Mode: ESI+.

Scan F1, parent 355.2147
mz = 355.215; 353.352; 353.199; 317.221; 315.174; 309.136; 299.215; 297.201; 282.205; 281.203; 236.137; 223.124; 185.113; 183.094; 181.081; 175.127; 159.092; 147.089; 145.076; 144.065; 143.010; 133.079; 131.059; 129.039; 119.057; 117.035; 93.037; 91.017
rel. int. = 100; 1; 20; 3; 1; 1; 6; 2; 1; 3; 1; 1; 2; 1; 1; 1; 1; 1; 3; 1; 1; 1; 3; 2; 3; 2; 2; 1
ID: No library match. Formula: undetermined. By mass alone: 159.092 C10H11N2+, 145.076 C9H9N2+. Observed at 391 s.

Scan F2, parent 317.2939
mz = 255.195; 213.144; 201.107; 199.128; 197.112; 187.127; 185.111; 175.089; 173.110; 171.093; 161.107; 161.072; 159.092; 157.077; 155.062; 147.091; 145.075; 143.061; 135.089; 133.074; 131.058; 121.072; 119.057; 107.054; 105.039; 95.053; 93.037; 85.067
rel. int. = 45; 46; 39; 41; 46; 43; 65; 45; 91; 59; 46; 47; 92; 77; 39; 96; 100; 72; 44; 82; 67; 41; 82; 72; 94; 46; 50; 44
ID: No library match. Formula: undetermined. By mass alone: 161.107 C10H13N2+, 147.091 C9H11N2+. Observed at 393 s.

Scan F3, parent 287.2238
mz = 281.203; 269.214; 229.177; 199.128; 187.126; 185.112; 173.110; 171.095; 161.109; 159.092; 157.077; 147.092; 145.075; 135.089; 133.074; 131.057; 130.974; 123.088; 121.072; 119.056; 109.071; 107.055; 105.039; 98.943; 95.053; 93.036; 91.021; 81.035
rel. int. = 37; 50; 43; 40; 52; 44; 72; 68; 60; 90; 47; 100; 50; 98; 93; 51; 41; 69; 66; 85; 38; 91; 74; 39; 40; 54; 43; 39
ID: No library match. Formula: undetermined. Losses from the precursor: H2O to 269.214. By mass alone: 159.092 C10H11N2+, 147.092 C9H11N2+. Commonly read as 159.092 (tryptophan immonium), though other structures fit. Observed at 394 s.

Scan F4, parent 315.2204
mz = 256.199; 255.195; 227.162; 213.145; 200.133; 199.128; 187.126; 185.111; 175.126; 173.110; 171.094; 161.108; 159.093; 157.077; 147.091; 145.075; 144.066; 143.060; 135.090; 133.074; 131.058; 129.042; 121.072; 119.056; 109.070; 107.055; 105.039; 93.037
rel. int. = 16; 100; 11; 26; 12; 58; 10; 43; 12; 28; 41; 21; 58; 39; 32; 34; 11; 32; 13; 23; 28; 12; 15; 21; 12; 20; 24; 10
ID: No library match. Formula: undetermined. By mass alone: 157.077 C10H9N2+. Observed at 395 s.

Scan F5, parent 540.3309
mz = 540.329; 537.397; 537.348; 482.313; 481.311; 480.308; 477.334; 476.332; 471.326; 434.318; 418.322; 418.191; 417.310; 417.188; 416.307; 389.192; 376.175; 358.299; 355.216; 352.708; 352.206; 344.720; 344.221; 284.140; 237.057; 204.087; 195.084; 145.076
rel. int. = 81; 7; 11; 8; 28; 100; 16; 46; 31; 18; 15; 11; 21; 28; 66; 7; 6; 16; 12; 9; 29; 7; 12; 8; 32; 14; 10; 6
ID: Ion formula probably C30H47NNaO6+. Observed at 395 s.

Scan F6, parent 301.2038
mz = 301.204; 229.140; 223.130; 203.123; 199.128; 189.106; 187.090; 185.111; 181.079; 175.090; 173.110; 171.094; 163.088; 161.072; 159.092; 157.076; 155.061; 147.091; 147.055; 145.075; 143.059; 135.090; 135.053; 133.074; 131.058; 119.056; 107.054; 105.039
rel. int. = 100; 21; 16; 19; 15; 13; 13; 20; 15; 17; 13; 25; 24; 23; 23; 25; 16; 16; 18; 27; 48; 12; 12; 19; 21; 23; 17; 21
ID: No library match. Formula: undetermined. By mass alone: 157.076 C10H9N2+, 155.061 C10H7N2+, 147.091 C9H11N2+. Observed at 396 s.

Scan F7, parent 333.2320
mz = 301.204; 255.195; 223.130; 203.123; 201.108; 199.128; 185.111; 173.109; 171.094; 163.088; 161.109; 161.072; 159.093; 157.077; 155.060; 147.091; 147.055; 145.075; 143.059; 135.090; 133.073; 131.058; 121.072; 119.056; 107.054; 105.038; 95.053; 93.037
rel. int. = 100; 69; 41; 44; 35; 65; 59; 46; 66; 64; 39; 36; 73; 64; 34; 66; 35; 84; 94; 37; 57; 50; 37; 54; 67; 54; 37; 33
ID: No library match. Formula: undetermined. By mass alone: 147.091 C9H11N2+. Observed at 399 s.

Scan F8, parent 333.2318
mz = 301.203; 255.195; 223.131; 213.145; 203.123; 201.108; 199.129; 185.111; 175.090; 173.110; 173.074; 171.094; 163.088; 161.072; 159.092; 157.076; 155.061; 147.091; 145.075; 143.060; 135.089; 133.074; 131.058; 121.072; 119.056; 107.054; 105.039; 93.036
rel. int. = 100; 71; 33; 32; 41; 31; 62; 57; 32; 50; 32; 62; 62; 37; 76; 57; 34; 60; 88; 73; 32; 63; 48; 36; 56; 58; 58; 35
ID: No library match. Formula: undetermined. By mass alone: 157.076 C10H9N2+, 155.061 C10H7N2+, 147.091 C9H11N2+. Observed at 400 s.

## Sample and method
Organism: Sarcophyton glaucum
MS platform: maXis
Study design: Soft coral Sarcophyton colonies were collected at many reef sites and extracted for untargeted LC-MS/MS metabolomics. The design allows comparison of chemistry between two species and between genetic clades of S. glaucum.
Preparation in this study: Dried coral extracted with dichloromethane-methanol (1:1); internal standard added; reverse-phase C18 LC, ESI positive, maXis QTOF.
Latitude and longitude as deposited: 7.54 N, 134.47 E
Material: soft coral tissue, dried
Extract: dichloromethane-methanol (1:1)
Method: C18 reverse phase, ESI positive, maXis
Genotype: clade F
Dataset: Sarcophyton coral samples from Palau
Tags: coral
Accession: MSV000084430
